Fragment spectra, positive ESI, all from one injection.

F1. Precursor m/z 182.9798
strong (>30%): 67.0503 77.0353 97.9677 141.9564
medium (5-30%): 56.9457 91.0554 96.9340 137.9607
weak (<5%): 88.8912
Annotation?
Likely inorganic or metal-containing ion. Eluted at 38.3 min.

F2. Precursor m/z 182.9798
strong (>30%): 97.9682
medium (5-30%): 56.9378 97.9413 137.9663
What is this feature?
Likely inorganic or metal-containing ion. This scan alone may not settle the call. Eluted at 38.6 min.

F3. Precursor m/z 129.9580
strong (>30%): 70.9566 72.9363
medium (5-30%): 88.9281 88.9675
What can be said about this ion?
Likely inorganic or metal-containing ion. This scan alone may not settle the call. Eluted at 38.9 min.

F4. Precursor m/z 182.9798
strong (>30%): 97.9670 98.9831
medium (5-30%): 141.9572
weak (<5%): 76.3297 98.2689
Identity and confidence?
Likely inorganic or metal-containing ion. This scan alone may not settle the call. Eluted at 39.5 min.

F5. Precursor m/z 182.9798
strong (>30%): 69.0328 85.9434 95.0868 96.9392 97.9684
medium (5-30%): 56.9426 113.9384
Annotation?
Likely inorganic or metal-containing ion. This scan alone may not settle the call. Eluted at 39.9 min.

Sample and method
Species: Streptomyces sp.
MS platform: 6530A Q-TOF LC/MS
Strain: KL111A
Latitude and longitude as deposited: 18.06 N, 89.48 W
Project: Mexican Actinobacterial Isolates
Tags: Streptomyces, Nocardia, Natural products
Repository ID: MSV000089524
